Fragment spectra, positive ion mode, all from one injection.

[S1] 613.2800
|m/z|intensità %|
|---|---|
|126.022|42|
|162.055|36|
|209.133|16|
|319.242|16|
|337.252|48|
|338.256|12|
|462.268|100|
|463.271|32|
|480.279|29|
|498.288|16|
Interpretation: [M+NH4]+ of C26H45NO10S2; a weak lead is 3-Sulfocholyltaurine, CC(CCC(=O)NCCS(=O)(=O)O)C1CCC2C3C(O)CC4CC(OS(=O)(=O)O)CCC4(C)C3CC(O)C12C or something close to it. Likely class: Steroids and steroid derivatives. (p = 0.52). It comes off at 4.4 min.
Fragment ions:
  126.022: C2H8NO3S+
  162.055: C9H8NO2+
  498.288: C23H48NO6S2+
Ranked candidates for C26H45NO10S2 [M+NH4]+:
  3-Sulfocholyltaurine, CC(CCC(=O)NCCS(=O)(=O)O)C1CCC2C3C(O)CC4CC(OS(=O)(=O)O)CCC4(C)C3CC(O)C12C (0.28)
  CC(CCC(=O)NCCS(=O)(=O)O)C1CCC2C3C(OS(=O)(=O)O)CC4CC(O)CCC4(C)C3CC(O)C12C (0.14)
  CC(CCC(=O)NCCS(=O)(=O)O)C1CCC2C3C(O)CC4CC(O)CCC4(C)C3CC(OS(=O)(=O)O)C12C (in silico) (0.03)
  other (0.55)

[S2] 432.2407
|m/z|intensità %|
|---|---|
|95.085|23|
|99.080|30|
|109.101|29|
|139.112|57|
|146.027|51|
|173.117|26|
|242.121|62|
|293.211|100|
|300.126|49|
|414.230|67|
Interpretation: Tentative composition C21H38NO6S+. A better scan would help confirm this. (p = 0.63). It comes off at 3.6 min.
Fragment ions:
  95.085: C7H11+
  99.080: C6H11O+
  109.101: C8H13+
  139.112: C9H15O+
  146.027: C5H8NO2S+
  173.117: C9H17O3+
  242.121: C12H20NO2S+
  293.211: C18H29O3+
  300.126: C14H22NO4S+
  414.230: C21H36NO5S+ (H2O lost)

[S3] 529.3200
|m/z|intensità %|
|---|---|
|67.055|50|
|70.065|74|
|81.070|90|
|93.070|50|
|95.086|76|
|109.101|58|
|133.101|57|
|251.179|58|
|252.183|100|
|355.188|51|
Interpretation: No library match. Formula: undetermined. Fragments with one fitting formula: 133.101 C10H13+, 109.101 C8H13+, 95.086 C7H11+, 93.070 C7H9+, 81.070 C6H9+, 70.065 C4H8N+, 67.055 C5H7+. Commonly read as 70.065 (proline immonium), though other structures fit. It comes off at 4.2 min.

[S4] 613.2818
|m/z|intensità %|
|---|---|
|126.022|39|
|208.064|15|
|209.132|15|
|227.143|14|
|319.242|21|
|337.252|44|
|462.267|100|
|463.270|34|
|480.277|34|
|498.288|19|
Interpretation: [M+NH4]+ of C26H45NO10S2; a weak lead is 3-Sulfocholyltaurine, CC(CCC(=O)NCCS(=O)(=O)O)C1CCC2C3C(O)CC4CC(OS(=O)(=O)O)CCC4(C)C3CC(O)C12C or something close to it. (p = 0.52). It comes off at 3.4 min.
Fragment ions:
  126.022: C2H8NO3S+
  208.064: C7H14NO4S+
  227.143: C16H19O+
  498.288: C23H48NO6S2+
Ranked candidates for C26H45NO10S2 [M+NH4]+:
  3-Sulfocholyltaurine, CC(CCC(=O)NCCS(=O)(=O)O)C1CCC2C3C(O)CC4CC(OS(=O)(=O)O)CCC4(C)C3CC(O)C12C (0.28)
  CC(CCC(=O)NCCS(=O)(=O)O)C1CCC2C3C(OS(=O)(=O)O)CC4CC(O)CCC4(C)C3CC(O)C12C (0.14)
  CC(CCC(=O)NCCS(=O)(=O)O)C1CCC2C3C(O)CC4CC(O)CCC4(C)C3CC(OS(=O)(=O)O)C12C (in silico) (0.03)
  other (0.55)

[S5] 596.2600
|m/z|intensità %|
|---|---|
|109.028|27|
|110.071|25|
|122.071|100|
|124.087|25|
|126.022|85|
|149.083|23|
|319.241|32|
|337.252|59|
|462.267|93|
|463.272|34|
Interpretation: Ion formula C26H46NO10S2+; adduct and structure open. (p = 0.96). It comes off at 3.5 min.
Fragment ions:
  109.028: C6H5O2+
  126.022: C2H8NO3S+
  319.241: C24H31+
  337.252: C24H33O+

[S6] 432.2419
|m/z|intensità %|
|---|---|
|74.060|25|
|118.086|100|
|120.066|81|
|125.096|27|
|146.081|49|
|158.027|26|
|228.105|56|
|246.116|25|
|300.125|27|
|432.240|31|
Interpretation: Tentative composition C21H38NO6S+. A better scan would help confirm this. (p = 0.75). It comes off at 3.4 min.
Fragment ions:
  74.060: C3H8NO+
  118.086: C5H12NO2+
  120.066: C4H10NO3+
  125.096: C8H13O+
  146.081: C6H12NO3+
  158.027: C6H8NO2S+
  228.105: C11H18NO2S+
  246.116: C11H20NO3S+
  300.125: C14H22NO4S+
  432.240: C21H38NO6S+ precursor

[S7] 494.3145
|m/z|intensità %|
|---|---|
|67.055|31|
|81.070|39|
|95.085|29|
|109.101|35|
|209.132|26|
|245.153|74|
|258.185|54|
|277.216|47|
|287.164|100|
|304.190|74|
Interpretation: Tentative composition C27H44NO7+. A better scan would help confirm this. (p = 0.77). It comes off at 3.5 min.
Fragment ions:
  67.055: C5H7+
  81.070: C6H9+
  95.085: C7H11+
  109.101: C8H13+
  209.132: C16H17+
  245.153: C16H21O2+
  258.185: C17H24NO+
  277.216: C18H29O2+
  287.164: C18H23O3+
  304.190: C18H26NO3+

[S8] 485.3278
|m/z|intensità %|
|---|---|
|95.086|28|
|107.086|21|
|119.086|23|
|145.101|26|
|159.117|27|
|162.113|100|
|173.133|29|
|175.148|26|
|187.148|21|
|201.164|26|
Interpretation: Ion formula C30H45O5+; adduct and structure open. (p = 0.92). It comes off at 4.5 min.
Fragment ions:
  95.086: C7H11+
  107.086: C8H11+
  119.086: C9H11+
  145.101: C11H13+
  159.117: C12H15+
  173.133: C13H17+
  175.148: C13H19+
  187.148: C14H19+
  201.164: C15H21+

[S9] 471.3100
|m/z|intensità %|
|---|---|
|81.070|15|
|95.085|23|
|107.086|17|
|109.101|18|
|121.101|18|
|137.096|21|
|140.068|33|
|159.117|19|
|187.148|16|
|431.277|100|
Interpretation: Tentative composition C29H43O5+. A better scan would help confirm this. (p = 0.89). It comes off at 4.0 min.
Fragment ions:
  81.070: C6H9+
  95.085: C7H11+
  107.086: C8H11+
  109.101: C8H13+
  137.096: C9H13O+
  159.117: C12H15+
  187.148: C14H19+
  431.277: C26H39O5+ (C3H4 lost)

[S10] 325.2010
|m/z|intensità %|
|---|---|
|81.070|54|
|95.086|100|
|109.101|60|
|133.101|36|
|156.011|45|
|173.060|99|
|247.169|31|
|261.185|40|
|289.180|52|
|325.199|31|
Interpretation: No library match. Formula: undetermined. Losses from the precursor: 2 H2O to 289.180, CH2O2 + H2O to 261.185. Fragments with one fitting formula: 133.101 C10H13+, 109.101 C8H13+, 95.086 C7H11+, 81.070 C6H9+. It comes off at 3.5 min.

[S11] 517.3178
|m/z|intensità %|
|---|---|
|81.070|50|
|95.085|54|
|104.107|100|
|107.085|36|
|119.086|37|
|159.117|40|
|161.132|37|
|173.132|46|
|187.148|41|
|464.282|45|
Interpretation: Ion C30H45O7+, likely [M+H]+ of C30H44O7; structure open. A better scan would help confirm this. (p = 0.73). It comes off at 4.1 min.
Fragment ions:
  81.070: C6H9+
  95.085: C7H11+
  107.085: C8H11+
  119.086: C9H11+
  159.117: C12H15+
  161.132: C12H17+
  173.132: C13H17+
  187.148: C14H19+

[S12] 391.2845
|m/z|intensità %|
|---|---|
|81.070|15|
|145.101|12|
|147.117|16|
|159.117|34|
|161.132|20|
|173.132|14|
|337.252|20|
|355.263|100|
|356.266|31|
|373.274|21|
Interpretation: Likely cholic acid, CC(CCC(=O)O)C1CCC2C3C(O)CC4CC(O)CCC4(C)C3CC(O)C12C or a close isomer (C24H40O5, [M+H-H2O]+). (p = 0.74). It comes off at 3.9 min.
Fragment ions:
  81.070: C6H9+
  145.101: C11H13+
  147.117: C11H15+
  159.117: C12H15+
  161.132: C12H17+
  173.132: C13H17+
  337.252: C24H33O+ (3 H2O lost)
  355.263: C24H35O2+ (2 H2O lost)
  373.274: C24H37O3+ (H2O lost)
Ranked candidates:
  cholic acid, CC(CCC(=O)O)C1CCC2C3C(O)CC4CC(O)CCC4(C)C3CC(O)C12C as [M+H-H2O]+ (0.35)
  CC(CCC(=O)O)C1CCC2C3CCC4CC(O)CCC4(C)C34OC4CC12C as [M+H]+ (0.04)
  3beta-Hydroxy-11-oxo-5beta-cholan-24-oic Acid, CC(CCC(=O)O)C1CCC2C3CCC4CC(O)CCC4(C)C3C(=O)CC12C as [M+H]+ (0.04)
  CC(CCC(=O)O)C1CCC2C3C(O)CC4CC(O)CCC4(C)C3C(O)CC12C as [M+H-H2O]+ (0.04)
  3alpha,12alpha,15alpha-Trihydroxy-5beta-cholan-24-oic Acid, CC(CCC(=O)O)C1CC(O)C2C3CCC4CC(O)CCC4(C)C3CC(O)C12C as [M+H-H2O]+ (0.04)
  other (0.49)

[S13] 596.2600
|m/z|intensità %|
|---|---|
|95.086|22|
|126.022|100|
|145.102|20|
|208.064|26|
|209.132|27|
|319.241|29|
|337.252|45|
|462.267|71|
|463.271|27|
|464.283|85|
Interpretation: [M+H]+ of C26H45NO10S2; a weak lead is 3-Sulfocholyltaurine, CC(CCC(=O)NCCS(=O)(=O)O)C1CCC2C3C(O)CC4CC(OS(=O)(=O)O)CCC4(C)C3CC(O)C12C or something close to it. Likely class: Steroids and steroid derivatives. (p = 0.52). It comes off at 4.1 min.
Fragment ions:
  95.086: C7H11+
  126.022: C2H8NO3S+
  145.102: C11H13+
  208.064: C7H14NO4S+
  209.132: C16H17+
  319.241: C24H31+
  337.252: C24H33O+
  462.267: C22H40NO9+
Ranked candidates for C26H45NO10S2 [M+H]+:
  3-Sulfocholyltaurine, CC(CCC(=O)NCCS(=O)(=O)O)C1CCC2C3C(O)CC4CC(OS(=O)(=O)O)CCC4(C)C3CC(O)C12C (0.14)
  CC(CCC(=O)NCCS(=O)(=O)O)C1CCC2C3C(OS(=O)(=O)O)CC4CC(O)CCC4(C)C3CC(O)C12C (0.06)
  other (0.80)

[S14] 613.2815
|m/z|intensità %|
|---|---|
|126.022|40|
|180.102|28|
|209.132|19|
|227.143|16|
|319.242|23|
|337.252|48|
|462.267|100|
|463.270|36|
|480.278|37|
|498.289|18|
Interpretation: [M+NH4]+ of C26H45NO10S2; a weak lead is 3-Sulfocholyltaurine, CC(CCC(=O)NCCS(=O)(=O)O)C1CCC2C3C(O)CC4CC(OS(=O)(=O)O)CCC4(C)C3CC(O)C12C or something close to it. (p = 0.52). It comes off at 3.6 min.
Fragment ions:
  126.022: C2H8NO3S+
  180.102: C10H14NO2+
  227.143: C16H19O+
  498.289: C23H48NO6S2+
Ranked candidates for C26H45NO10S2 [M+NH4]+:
  3-Sulfocholyltaurine, CC(CCC(=O)NCCS(=O)(=O)O)C1CCC2C3C(O)CC4CC(OS(=O)(=O)O)CCC4(C)C3CC(O)C12C (0.28)
  CC(CCC(=O)NCCS(=O)(=O)O)C1CCC2C3C(OS(=O)(=O)O)CC4CC(O)CCC4(C)C3CC(O)C12C (0.14)
  CC(CCC(=O)NCCS(=O)(=O)O)C1CCC2C3C(O)CC4CC(O)CCC4(C)C3CC(OS(=O)(=O)O)C12C (in silico) (0.03)
  other (0.55)

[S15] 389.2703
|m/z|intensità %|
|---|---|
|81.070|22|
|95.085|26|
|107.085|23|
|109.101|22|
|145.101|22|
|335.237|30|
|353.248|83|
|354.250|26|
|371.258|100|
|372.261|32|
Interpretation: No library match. Formula: undetermined. Losses from the precursor: H2O to 371.258, 2 H2O to 353.248, 3 H2O to 335.237. Fragments with one fitting formula: 145.101 C11H13+, 109.101 C8H13+, 107.085 C8H11+, 95.085 C7H11+, 81.070 C6H9+. It comes off at 3.6 min.

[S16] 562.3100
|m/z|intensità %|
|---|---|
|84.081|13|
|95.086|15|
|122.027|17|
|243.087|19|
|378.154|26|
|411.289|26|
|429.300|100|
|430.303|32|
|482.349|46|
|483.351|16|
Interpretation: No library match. Formula: undetermined. Fragments with one fitting formula: 95.086 C7H11+, 84.081 C5H10N+. It comes off at 3.9 min.

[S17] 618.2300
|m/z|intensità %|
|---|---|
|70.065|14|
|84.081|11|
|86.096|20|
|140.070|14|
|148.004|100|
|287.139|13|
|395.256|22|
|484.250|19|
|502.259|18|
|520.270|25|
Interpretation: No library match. Formula: undetermined. Fragments with one fitting formula: 86.096 C5H12N+, 84.081 C5H10N+, 70.065 C4H8N+. Commonly read as 86.096 (leucine or isoleucine immonium), though other structures fit. It comes off at 3.5 min.

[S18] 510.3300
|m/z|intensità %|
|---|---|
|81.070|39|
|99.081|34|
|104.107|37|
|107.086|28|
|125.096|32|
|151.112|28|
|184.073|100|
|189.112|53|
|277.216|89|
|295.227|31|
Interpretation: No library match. Formula: undetermined. Fragments with one fitting formula: 107.086 C8H11+, 104.107 C5H14NO+, 81.070 C6H9+. Commonly read as 104.107 (choline), though other structures fit. It comes off at 3.5 min.

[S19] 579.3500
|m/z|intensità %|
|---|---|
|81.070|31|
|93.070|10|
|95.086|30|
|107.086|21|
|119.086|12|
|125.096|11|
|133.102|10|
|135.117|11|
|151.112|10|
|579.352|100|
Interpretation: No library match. Formula: undetermined. Fragments with one fitting formula: 135.117 C10H15+, 133.102 C10H13+, 119.086 C9H11+, 107.086 C8H11+, 95.086 C7H11+, 93.070 C7H9+, 81.070 C6H9+. It comes off at 4.7 min.

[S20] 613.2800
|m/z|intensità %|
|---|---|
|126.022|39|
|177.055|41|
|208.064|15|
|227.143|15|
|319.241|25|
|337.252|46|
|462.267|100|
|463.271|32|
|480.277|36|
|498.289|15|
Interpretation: Ion C26H49N2O10S2+, likely [M+NH4]+ of C26H45NO10S2; structure open. Likely class: Steroids and steroid derivatives. (p = 0.78). It comes off at 4.0 min.
Fragment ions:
  126.022: C2H8NO3S+
  177.055: C10H9O3+
  208.064: C7H14NO4S+
  227.143: C16H19O+
  498.289: C23H48NO6S2+
Ranked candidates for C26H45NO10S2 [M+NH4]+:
  3-Sulfocholyltaurine, CC(CCC(=O)NCCS(=O)(=O)O)C1CCC2C3C(O)CC4CC(OS(=O)(=O)O)CCC4(C)C3CC(O)C12C (0.11)
  other (0.89)

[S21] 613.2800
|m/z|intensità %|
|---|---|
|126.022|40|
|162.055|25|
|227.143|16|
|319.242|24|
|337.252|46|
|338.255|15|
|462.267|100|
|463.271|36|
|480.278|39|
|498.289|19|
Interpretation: [M+NH4]+ of C26H45NO10S2; a weak lead is 3-Sulfocholyltaurine, CC(CCC(=O)NCCS(=O)(=O)O)C1CCC2C3C(O)CC4CC(OS(=O)(=O)O)CCC4(C)C3CC(O)C12C or something close to it. (p = 0.52). It comes off at 4.2 min.
Fragment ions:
  126.022: C2H8NO3S+
  162.055: C9H8NO2+
  227.143: C16H19O+
  498.289: C23H48NO6S2+
Ranked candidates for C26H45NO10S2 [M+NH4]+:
  3-Sulfocholyltaurine, CC(CCC(=O)NCCS(=O)(=O)O)C1CCC2C3C(O)CC4CC(OS(=O)(=O)O)CCC4(C)C3CC(O)C12C (0.28)
  CC(CCC(=O)NCCS(=O)(=O)O)C1CCC2C3C(OS(=O)(=O)O)CC4CC(O)CCC4(C)C3CC(O)C12C (0.14)
  CC(CCC(=O)NCCS(=O)(=O)O)C1CCC2C3C(O)CC4CC(O)CCC4(C)C3CC(OS(=O)(=O)O)C12C (in silico) (0.03)
  other (0.55)

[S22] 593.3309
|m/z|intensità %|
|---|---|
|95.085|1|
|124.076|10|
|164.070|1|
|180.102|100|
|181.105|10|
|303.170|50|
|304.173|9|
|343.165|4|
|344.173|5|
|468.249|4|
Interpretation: Tentatively Urobilinogen, CCC1=C(C)C(Cc2[nH]c(Cc3[nH]c(CC4NC(=O)C(C)=C4CC)c(C)c3CCC(=O)O)c(CCC(=O)O)c2C)NC1=O (C33H44N4O6, [M+H]+). Likely class: Tetrapyrroles and derivatives. (p = 0.65). It comes off at 4.4 min.
Fragment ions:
  124.076: C7H10NO+
  180.102: C10H14NO2+
  303.170: C17H23N2O3+
  343.165: C19H23N2O4+
  468.249: C26H34N3O5+
Ranked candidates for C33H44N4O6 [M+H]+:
  Urobilinogen, CCC1=C(C)C(Cc2[nH]c(Cc3[nH]c(CC4NC(=O)C(C)=C4CC)c(C)c3CCC(=O)O)c(CCC(=O)O)c2C)NC1=O (0.65)
  CCC1=C(C)C(Cc2[nH]c(Cc3[nH]c(CC4NC(=O)C(CC)=C4C)c(C)c3CCC(=O)O)c(CCC(=O)O)c2C)NC1=O (0.06)
  other (0.29)

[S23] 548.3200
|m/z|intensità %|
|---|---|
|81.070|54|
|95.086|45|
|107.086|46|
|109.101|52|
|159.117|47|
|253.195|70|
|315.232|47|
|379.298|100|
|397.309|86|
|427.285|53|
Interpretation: Tentative composition C27H50NO8S+. (p = 0.69). It comes off at 3.9 min.
Fragment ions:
  81.070: C6H9+
  95.086: C7H11+
  107.086: C8H11+
  109.101: C8H13+
  159.117: C12H15+
  253.195: C19H25+
  427.285: C24H43O4S+

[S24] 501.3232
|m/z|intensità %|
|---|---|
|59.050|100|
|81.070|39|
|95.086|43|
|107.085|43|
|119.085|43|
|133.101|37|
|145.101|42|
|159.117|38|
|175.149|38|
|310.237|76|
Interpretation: Ion C30H45O6+, likely [M+H]+ of C30H44O6; structure open. A better scan would help confirm this. (p = 0.76). It comes off at 4.0 min.
Fragment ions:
  59.050: C3H7O+
  81.070: C6H9+
  95.086: C7H11+
  107.085: C8H11+
  119.085: C9H11+
  133.101: C10H13+
  145.101: C11H13+
  159.117: C12H15+
  175.149: C13H19+

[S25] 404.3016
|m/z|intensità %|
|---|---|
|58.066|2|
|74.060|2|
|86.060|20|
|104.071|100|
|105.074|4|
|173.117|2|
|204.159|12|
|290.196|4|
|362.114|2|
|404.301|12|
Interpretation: Tentative composition C21H42NO6+. A better scan would help confirm this. (p = 0.69). It comes off at 3.7 min.
Fragment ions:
  86.060: C4H8NO+
  104.071: C4H10NO2+
  204.159: C10H22NO3+
  404.301: C21H42NO6+ precursor

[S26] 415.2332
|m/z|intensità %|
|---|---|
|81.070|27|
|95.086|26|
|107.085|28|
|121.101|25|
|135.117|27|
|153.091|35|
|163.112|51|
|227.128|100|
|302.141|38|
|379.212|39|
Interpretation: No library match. Candidate ion formulas, none certain: C22H31N4O4+ 0.24. Losses from the precursor: 2 H2O to 379.212. Fragments with one fitting formula: 135.117 C10H15+, 107.085 C8H11+, 95.086 C7H11+, 81.070 C6H9+. It comes off at 3.7 min.

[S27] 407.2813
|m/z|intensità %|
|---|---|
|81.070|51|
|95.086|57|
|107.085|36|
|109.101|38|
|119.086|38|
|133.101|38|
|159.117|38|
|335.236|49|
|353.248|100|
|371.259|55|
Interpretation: Ion C24H39O5+, likely [M+H]+ of C24H38O5; structure open. (p = 0.82). It comes off at 4.2 min.
Fragment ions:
  81.070: C6H9+
  95.086: C7H11+
  107.085: C8H11+
  109.101: C8H13+
  119.086: C9H11+
  133.101: C10H13+
  159.117: C12H15+
  335.236: C24H31O+ (H8O4 lost)
  353.248: C24H33O2+ (3 H2O lost)
  371.259: C24H35O3+ (2 H2O lost)
Ranked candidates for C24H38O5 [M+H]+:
  CC(CCC(=O)O)C1CCC2C3C(=O)C(O)C4CC(O)CCC4(C)C3CCC12C (0.05)
  3alpha,12beta-Dihydroxy-11-oxo-5beta-cholan-24-oic Acid, CC(CCC(=O)O)C1CCC2C3CCC4CC(O)CCC4(C)C3C(=O)C(O)C12C (0.04)
  CC(CCC(=O)O)C1CCC2C3C(=O)CC4CC(O)CCC4(C)C3C(O)CC12C (0.03)
  CC12CCC(O)CC1C(=O)CC1C2CCC2(C)C(C(CO)CCC(=O)O)CCC12 (in silico) (0.03)
  other (0.85)

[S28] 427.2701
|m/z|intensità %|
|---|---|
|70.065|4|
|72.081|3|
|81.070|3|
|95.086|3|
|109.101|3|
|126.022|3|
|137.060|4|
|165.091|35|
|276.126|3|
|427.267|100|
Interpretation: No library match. Candidate ion formulas, none certain: C24H35N4O3+ 0.08. Fragments with one fitting formula: 109.101 C8H13+, 95.086 C7H11+, 81.070 C6H9+, 72.081 C4H10N+, 70.065 C4H8N+. It comes off at 3.6 min.

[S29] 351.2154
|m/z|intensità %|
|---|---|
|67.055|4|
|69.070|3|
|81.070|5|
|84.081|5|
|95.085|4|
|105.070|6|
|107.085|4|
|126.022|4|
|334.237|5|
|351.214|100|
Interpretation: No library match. Formula: undetermined. Fragments with one fitting formula: 107.085 C8H11+, 105.070 C8H9+, 95.085 C7H11+, 84.081 C5H10N+, 81.070 C6H9+, 69.070 C5H9+, 67.055 C5H7+. Commonly read as 84.081 (lysine or pipecolate immonium), though other structures fit. It comes off at 3.6 min.

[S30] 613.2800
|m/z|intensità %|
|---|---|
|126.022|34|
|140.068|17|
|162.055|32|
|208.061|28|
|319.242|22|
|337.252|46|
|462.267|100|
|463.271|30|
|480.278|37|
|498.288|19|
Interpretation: [M+NH4]+ of C26H45NO10S2; a weak lead is 3-Sulfocholyltaurine, CC(CCC(=O)NCCS(=O)(=O)O)C1CCC2C3C(O)CC4CC(OS(=O)(=O)O)CCC4(C)C3CC(O)C12C or something close to it. Likely class: Steroids and steroid derivatives. (p = 0.52). It comes off at 4.5 min.
Fragment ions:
  126.022: C2H8NO3S+
  162.055: C9H8NO2+
  208.061: C10H10NO4+
  498.288: C23H48NO6S2+
Ranked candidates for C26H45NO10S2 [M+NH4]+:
  3-Sulfocholyltaurine, CC(CCC(=O)NCCS(=O)(=O)O)C1CCC2C3C(O)CC4CC(OS(=O)(=O)O)CCC4(C)C3CC(O)C12C (0.28)
  CC(CCC(=O)NCCS(=O)(=O)O)C1CCC2C3C(OS(=O)(=O)O)CC4CC(O)CCC4(C)C3CC(O)C12C (0.14)
  CC(CCC(=O)NCCS(=O)(=O)O)C1CCC2C3C(O)CC4CC(O)CCC4(C)C3CC(OS(=O)(=O)O)C12C (in silico) (0.03)
  other (0.55)

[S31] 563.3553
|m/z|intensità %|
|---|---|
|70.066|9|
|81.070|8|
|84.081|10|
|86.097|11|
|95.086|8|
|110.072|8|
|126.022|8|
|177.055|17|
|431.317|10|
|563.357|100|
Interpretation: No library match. Formula: undetermined. Losses from the precursor: C5H8O4 to 431.317. Fragments with one fitting formula: 95.086 C7H11+, 86.097 C5H12N+, 84.081 C5H10N+, 81.070 C6H9+, 70.066 C4H8N+. Commonly read as 86.097 (leucine or isoleucine immonium), 84.081 (lysine or pipecolate immonium), 70.066 (proline immonium), though other structures fit. It comes off at 3.5 min.

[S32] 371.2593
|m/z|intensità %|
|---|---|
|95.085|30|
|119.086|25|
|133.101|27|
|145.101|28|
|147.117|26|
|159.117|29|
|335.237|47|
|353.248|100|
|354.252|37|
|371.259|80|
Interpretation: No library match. Formula: undetermined. Losses from the precursor: H2O to 353.248, 2 H2O to 335.237. Fragments with one fitting formula: 159.117 C12H15+, 147.117 C11H15+, 145.101 C11H13+, 133.101 C10H13+, 119.086 C9H11+, 95.085 C7H11+. It comes off at 4.2 min.

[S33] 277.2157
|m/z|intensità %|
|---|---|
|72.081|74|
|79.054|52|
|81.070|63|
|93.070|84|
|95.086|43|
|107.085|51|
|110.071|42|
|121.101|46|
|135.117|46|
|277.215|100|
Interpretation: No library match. Formula: undetermined. Fragments with one fitting formula: 135.117 C10H15+, 107.085 C8H11+, 95.086 C7H11+, 93.070 C7H9+, 81.070 C6H9+, 79.054 C6H7+, 72.081 C4H10N+. It comes off at 3.5 min.

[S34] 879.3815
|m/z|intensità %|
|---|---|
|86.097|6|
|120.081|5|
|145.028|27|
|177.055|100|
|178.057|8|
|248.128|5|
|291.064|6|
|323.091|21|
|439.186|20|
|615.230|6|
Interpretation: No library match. Formula: undetermined. Fragments with one fitting formula: 120.081 C8H10N+, 86.097 C5H12N+. It comes off at 3.5 min.

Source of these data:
Species: Mus musculus
Mass spectrometer: Q Exactive
Preparation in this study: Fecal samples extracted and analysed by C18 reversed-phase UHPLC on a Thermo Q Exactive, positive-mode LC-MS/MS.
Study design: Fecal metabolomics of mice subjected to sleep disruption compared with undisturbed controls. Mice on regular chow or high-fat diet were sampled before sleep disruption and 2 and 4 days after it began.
Method: C18 RP UHPLC, Q Exactive, positive mode
Strain: C57BL/6N
Material: feces
Latitude and longitude as deposited: 42.06 N, 87.67 W
Treatment: control (no sleep disruption)
Medium: regular chow diet
Time: before sleep disruption
Data set: ONR MouseStudy
MassIVE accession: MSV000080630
